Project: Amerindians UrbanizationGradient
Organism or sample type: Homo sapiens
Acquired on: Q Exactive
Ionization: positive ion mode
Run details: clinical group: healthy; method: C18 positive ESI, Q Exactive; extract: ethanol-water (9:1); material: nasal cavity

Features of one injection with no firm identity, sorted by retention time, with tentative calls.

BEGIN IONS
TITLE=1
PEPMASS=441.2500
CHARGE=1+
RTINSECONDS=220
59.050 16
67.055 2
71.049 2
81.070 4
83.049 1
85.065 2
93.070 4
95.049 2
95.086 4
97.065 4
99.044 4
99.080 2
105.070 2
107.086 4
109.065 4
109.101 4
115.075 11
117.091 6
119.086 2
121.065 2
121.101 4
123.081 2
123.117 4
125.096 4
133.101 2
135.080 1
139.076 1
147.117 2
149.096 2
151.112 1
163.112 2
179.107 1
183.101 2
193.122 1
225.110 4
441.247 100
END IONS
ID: Fragments with one fitting formula: 163.112 C11H15O+, 149.096 C10H13O+, 147.117 C11H15+, 123.117 C9H15+, 123.081 C8H11O+, 121.065 C8H9O+, 119.086 C9H11+, 109.101 C8H13+, 109.065 C7H9O+, 107.086 C8H11+, 105.070 C8H9+, 95.086 C7H11+, 93.070 C7H9+, 85.065 C5H9O+, 83.049 C5H7O+, 81.070 C6H9+, 71.049 C4H7O+, 67.055 C5H7+, 59.050 C3H7O+. Candidate ion formulas, none certain: C24H33N4O4+ (score 0.23, explains 100%); C23H37O8+ (score 0.12, explains 95%).

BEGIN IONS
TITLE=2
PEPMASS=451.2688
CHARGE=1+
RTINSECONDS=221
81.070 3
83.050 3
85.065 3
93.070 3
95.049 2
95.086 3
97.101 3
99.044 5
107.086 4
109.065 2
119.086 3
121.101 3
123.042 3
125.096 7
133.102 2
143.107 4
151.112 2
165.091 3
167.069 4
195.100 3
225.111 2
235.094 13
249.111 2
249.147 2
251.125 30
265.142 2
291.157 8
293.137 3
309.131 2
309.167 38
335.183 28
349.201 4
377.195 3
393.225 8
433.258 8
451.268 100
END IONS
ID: Tentative composition C25H39O7+. This scan alone may not settle the call.

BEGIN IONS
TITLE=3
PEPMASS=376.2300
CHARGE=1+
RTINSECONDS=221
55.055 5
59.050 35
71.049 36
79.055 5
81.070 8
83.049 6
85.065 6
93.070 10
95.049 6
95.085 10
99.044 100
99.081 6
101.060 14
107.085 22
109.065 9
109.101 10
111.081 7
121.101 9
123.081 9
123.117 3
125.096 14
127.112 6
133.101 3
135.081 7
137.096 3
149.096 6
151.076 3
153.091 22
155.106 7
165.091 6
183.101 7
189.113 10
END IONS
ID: Fragments with one fitting formula: 149.096 C10H13O+, 111.081 C7H11O+, 109.101 C8H13+, 107.085 C8H11+, 99.081 C6H11O+, 95.085 C7H11+, 93.070 C7H9+, 85.065 C5H9O+, 81.070 C6H9+, 71.049 C4H7O+, 59.050 C3H7O+. Candidate ion formulas, none certain: C22H34NO2S+ (score 0.34, explains 93%).

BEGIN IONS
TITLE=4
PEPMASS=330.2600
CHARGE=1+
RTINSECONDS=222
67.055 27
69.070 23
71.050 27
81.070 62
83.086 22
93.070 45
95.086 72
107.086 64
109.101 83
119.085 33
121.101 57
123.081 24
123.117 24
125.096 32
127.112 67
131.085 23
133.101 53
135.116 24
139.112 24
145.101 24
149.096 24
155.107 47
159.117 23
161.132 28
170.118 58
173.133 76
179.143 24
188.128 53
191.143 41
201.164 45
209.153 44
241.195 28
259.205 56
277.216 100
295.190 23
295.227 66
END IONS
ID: Fragments with one fitting formula: 123.117 C9H15+, 123.081 C8H11O+, 119.085 C9H11+, 109.101 C8H13+, 107.086 C8H11+, 95.086 C7H11+, 93.070 C7H9+, 83.086 C6H11+, 81.070 C6H9+, 71.050 C4H7O+, 69.070 C5H9+, 67.055 C5H7+.

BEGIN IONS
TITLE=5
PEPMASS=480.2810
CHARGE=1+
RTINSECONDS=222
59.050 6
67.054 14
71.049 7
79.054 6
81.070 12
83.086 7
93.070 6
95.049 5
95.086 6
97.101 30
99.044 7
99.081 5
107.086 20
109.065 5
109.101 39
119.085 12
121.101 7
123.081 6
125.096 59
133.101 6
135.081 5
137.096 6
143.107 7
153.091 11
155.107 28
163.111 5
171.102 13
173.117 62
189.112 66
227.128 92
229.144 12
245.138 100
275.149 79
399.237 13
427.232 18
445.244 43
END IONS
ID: Tentative composition C22H42NO10+.
Peak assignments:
59.050 C3H7O+
67.054 C5H7+
71.049 C4H7O+
79.054 C6H7+
81.070 C6H9+
83.086 C6H11+
93.070 C7H9+
95.049 C6H7O+
95.086 C7H11+
97.101 C7H13+
99.044 C5H7O2+
99.081 C6H11O+
107.086 C8H11+
109.065 C7H9O+
109.101 C8H13+
119.085 C9H11+
123.081 C8H11O+
135.081 C9H11O+
137.096 C9H13O+
143.107 C8H15O2+
153.091 C9H13O2+
155.107 C9H15O2+
163.111 C11H15O+
171.102 C9H15O3+
173.117 C9H17O3+
189.112 C9H17O4+
227.128 C12H19O4+
229.144 C12H21O4+
245.138 C12H21O5+
275.149 C13H23O6+
399.237 C21H35O7+ loss of CH7NO3
427.232 C22H35O8+ loss of 2 H2O + NH3
445.244 C22H37O9+ loss of H2O + NH3

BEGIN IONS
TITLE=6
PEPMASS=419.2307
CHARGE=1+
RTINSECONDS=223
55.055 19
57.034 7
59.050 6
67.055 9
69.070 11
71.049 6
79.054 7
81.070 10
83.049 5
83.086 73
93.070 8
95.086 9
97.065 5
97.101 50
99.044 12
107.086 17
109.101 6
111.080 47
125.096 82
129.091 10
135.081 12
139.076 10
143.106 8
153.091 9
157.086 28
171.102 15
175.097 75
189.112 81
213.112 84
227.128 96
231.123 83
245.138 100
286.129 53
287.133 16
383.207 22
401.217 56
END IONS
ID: Fragments with one fitting formula: 157.086 C8H13O3+, 135.081 C9H11O+, 129.091 C7H13O2+, 109.101 C8H13+, 107.086 C8H11+, 97.101 C7H13+, 95.086 C7H11+, 93.070 C7H9+, 83.086 C6H11+, 81.070 C6H9+, 79.054 C6H7+, 71.049 C4H7O+, 69.070 C5H9+, 67.055 C5H7+, 59.050 C3H7O+, 57.034 C3H5O+, 55.055 C4H7+. Candidate ion formulas, none certain: C21H31N4O5+ (score 0.11, explains 92%).

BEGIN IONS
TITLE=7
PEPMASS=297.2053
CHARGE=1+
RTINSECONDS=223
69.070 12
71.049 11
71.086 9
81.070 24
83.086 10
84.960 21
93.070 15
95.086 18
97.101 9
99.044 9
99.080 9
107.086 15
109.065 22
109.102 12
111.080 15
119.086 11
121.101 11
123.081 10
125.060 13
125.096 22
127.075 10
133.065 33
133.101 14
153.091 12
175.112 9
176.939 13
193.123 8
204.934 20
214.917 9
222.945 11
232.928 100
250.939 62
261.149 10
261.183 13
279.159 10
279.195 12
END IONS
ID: Composition C17H29O4+; not identified further. This scan alone may not settle the call. (p = 0.93).
Peak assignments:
69.070 C5H9+
71.049 C4H7O+
71.086 C5H11+
81.070 C6H9+
83.086 C6H11+
93.070 C7H9+
95.086 C7H11+
97.101 C7H13+
99.044 C5H7O2+
99.080 C6H11O+
107.086 C8H11+
109.065 C7H9O+
109.102 C8H13+
111.080 C7H11O+
119.086 C9H11+
123.081 C8H11O+
125.060 C7H9O2+
127.075 C7H11O2+
133.065 C9H9O+
153.091 C9H13O2+
193.123 C12H17O2+
279.195 C17H27O3+ loss of H2O

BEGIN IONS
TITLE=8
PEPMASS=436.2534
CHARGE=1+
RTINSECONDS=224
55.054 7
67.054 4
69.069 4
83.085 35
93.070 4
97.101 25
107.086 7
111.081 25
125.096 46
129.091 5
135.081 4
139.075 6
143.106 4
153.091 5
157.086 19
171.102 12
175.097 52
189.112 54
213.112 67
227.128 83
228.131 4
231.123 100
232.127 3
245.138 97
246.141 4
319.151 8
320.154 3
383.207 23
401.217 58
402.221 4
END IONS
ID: Tentative composition C20H38NO9+.
Peak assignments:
55.054 C4H7+
69.069 C5H9+
83.085 C6H11+
93.070 C7H9+
97.101 C7H13+
107.086 C8H11+
111.081 C7H11O+
129.091 C7H13O2+
135.081 C9H11O+
139.075 C8H11O2+
143.106 C8H15O2+
153.091 C9H13O2+
157.086 C8H13O3+
171.102 C9H15O3+
175.097 C8H15O4+
189.112 C9H17O4+
213.112 C11H17O4+
227.128 C12H19O4+
231.123 C11H19O5+
245.138 C12H21O5+
383.207 C20H31O7+ loss of 2 H2O + NH3
401.217 C20H33O8+ loss of H2O + NH3

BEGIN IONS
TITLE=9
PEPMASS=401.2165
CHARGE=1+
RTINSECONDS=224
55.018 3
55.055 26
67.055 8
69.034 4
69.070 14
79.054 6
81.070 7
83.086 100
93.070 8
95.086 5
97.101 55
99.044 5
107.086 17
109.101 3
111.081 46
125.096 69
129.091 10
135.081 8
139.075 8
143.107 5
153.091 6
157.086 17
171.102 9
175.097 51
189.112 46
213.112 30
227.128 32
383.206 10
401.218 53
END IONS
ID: Tentative composition C20H33O8+. (p = 0.70).
Peak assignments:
55.055 C4H7+
67.055 C5H7+
69.070 C5H9+
79.054 C6H7+
81.070 C6H9+
83.086 C6H11+
93.070 C7H9+
95.086 C7H11+
97.101 C7H13+
99.044 C5H7O2+
107.086 C8H11+
111.081 C7H11O+
129.091 C7H13O2+
135.081 C9H11O+
139.075 C8H11O2+
143.107 C8H15O2+
153.091 C9H13O2+
157.086 C8H13O3+
171.102 C9H15O3+
175.097 C8H15O4+
189.112 C9H17O4+
213.112 C11H17O4+
227.128 C12H19O4+
383.206 C20H31O7+ loss of H2O
401.218 C20H33O8+ (precursor)

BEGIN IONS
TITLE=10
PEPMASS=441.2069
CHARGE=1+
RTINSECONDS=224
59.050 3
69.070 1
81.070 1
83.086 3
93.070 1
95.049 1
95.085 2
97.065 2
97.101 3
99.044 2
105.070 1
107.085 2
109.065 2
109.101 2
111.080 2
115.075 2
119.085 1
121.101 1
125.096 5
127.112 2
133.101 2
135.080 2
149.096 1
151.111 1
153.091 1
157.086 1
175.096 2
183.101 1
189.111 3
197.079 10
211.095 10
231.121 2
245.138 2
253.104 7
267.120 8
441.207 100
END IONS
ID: Tentative composition C20H34NaO9+.
Peak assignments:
59.050 C3H7O+
69.070 C5H9+
81.070 C6H9+
83.086 C6H11+
93.070 C7H9+
95.049 C6H7O+
95.085 C7H11+
97.065 C6H9O+
97.101 C7H13+
99.044 C5H7O2+
105.070 C8H9+
107.085 C8H11+
109.065 C7H9O+
109.101 C8H13+
111.080 C7H11O+
115.075 C6H11O2+
119.085 C9H11+
127.112 C8H15O+
135.080 C9H11O+
149.096 C10H13O+
151.111 C10H15O+
153.091 C9H13O2+
157.086 C8H13O3+
175.096 C8H15O4+
183.101 C10H15O3+
189.111 C9H17O4+
197.079 C8H14NaO4+
211.095 C9H16NaO4+
231.121 C9H20NaO5+
245.138 C12H21O5+
253.104 C11H18NaO5+
267.120 C12H20NaO5+
441.207 C20H34NaO9+ (precursor)

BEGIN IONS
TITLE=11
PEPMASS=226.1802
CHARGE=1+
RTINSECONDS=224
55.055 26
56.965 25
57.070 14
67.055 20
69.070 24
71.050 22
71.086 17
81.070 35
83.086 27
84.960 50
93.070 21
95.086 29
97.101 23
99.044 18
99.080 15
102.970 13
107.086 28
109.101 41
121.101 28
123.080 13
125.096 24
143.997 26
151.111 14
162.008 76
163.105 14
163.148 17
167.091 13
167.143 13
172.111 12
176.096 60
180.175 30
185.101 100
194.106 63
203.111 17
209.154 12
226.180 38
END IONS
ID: Likely formula C13H23NO2 ([M+H]+, ion C13H24NO2+). This scan alone may not settle the call. (p = 0.78).
Peak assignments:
55.055 C4H7+
57.070 C4H9+
67.055 C5H7+
69.070 C5H9+
71.050 C4H7O+
71.086 C5H11+
81.070 C6H9+
83.086 C6H11+
93.070 C7H9+
95.086 C7H11+
97.101 C7H13+
99.044 C5H7O2+
99.080 C6H11O+
107.086 C8H11+
109.101 C8H13+
123.080 C8H11O+
151.111 C10H15O+ loss of C3H9NO
163.148 C12H19+ loss of CH5NO2
167.143 C11H19O+ loss of C2H5NO
180.175 C12H22N+ loss of CH2O2
209.154 C13H21O2+ loss of NH3
226.180 C13H24NO2+ (precursor)

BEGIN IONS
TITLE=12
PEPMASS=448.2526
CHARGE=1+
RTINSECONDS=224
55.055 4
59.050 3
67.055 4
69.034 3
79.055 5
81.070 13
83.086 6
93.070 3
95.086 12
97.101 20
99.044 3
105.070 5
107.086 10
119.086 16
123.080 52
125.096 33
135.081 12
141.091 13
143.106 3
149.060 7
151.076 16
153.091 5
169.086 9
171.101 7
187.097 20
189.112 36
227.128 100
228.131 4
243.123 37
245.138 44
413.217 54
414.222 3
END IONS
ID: Tentative composition C21H38NO9+.
Peak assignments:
55.055 C4H7+
67.055 C5H7+
79.055 C6H7+
81.070 C6H9+
83.086 C6H11+
95.086 C7H11+
97.101 C7H13+
105.070 C8H9+
107.086 C8H11+
119.086 C9H11+
123.080 C8H11O+
135.081 C9H11O+
141.091 C8H13O2+
149.060 C9H9O2+
151.076 C9H11O2+
153.091 C9H13O2+
169.086 C9H13O3+
171.101 C9H15O3+
187.097 C9H15O4+
189.112 C9H17O4+
227.128 C12H19O4+
243.123 C12H19O5+
245.138 C12H21O5+
413.217 C21H33O8+ loss of H2O + NH3

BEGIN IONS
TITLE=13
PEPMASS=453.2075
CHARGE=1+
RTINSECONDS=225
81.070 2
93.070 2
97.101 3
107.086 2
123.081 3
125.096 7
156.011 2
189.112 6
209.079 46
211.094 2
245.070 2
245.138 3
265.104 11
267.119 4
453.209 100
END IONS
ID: Likely formula C21H34O9 ([M+Na]+, ion C21H34NaO9+). (p = 0.88).
Peak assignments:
81.070 C6H9+
93.070 C7H9+
97.101 C7H13+
107.086 C8H11+
123.081 C8H11O+
189.112 C9H17O4+
209.079 C9H14NaO4+
211.094 C9H16NaO4+
245.138 C12H21O5+
265.104 C12H18NaO5+
267.119 C12H20NaO5+
453.209 C21H34NaO9+ (precursor)

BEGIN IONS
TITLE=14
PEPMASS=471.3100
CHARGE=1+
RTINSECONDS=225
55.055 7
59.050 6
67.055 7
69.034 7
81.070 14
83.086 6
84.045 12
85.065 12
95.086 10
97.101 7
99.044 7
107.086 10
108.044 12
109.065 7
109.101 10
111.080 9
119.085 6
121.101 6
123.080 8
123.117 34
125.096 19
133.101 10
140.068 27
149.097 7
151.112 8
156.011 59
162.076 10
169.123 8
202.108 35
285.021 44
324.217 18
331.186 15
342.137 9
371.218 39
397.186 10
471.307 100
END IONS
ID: Fragments with one fitting formula: 169.123 C10H17O2+, 151.112 C10H15O+, 149.097 C10H13O+, 123.117 C9H15+, 119.085 C9H11+, 109.101 C8H13+, 107.086 C8H11+, 99.044 C5H7O2+, 97.101 C7H13+, 95.086 C7H11+, 85.065 C5H9O+, 84.045 C4H6NO+, 83.086 C6H11+, 81.070 C6H9+, 69.034 C4H5O+, 67.055 C5H7+, 59.050 C3H7O+, 55.055 C4H7+. Commonly read as 84.045 (glutamate or glutamine fragment), though other structures fit.

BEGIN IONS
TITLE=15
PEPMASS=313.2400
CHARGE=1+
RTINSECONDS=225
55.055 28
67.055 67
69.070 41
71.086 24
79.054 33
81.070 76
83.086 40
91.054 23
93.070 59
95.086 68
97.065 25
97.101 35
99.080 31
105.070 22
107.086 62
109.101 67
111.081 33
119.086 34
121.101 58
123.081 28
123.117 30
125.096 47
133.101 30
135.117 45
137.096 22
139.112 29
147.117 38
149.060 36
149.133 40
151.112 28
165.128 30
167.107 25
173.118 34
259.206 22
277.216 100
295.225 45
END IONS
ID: Fragments with one fitting formula: 173.118 C9H17O3+, 149.133 C11H17+, 135.117 C10H15+, 123.117 C9H15+, 109.101 C8H13+, 107.086 C8H11+, 105.070 C8H9+, 97.101 C7H13+, 95.086 C7H11+, 93.070 C7H9+, 91.054 C7H7+, 83.086 C6H11+, 81.070 C6H9+, 79.054 C6H7+, 71.086 C5H11+, 69.070 C5H9+, 67.055 C5H7+, 55.055 C4H7+. Commonly read as 91.054 (benzyl or tropylium), though other structures fit.

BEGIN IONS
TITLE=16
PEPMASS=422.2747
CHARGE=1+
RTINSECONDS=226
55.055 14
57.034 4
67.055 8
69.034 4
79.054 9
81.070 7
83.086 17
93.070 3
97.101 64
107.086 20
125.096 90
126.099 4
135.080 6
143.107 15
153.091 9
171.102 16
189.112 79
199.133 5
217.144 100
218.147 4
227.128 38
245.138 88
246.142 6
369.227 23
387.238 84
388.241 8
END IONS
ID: Tentative composition C20H40NO8+.
Peak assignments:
55.055 C4H7+
67.055 C5H7+
79.054 C6H7+
81.070 C6H9+
83.086 C6H11+
97.101 C7H13+
107.086 C8H11+
135.080 C9H11O+
143.107 C8H15O2+
153.091 C9H13O2+
171.102 C9H15O3+
189.112 C9H17O4+
199.133 C11H19O3+
217.144 C11H21O4+
227.128 C12H19O4+
245.138 C12H21O5+
369.227 C20H33O6+ loss of 2 H2O + NH3
387.238 C20H35O7+ loss of H2O + NH3
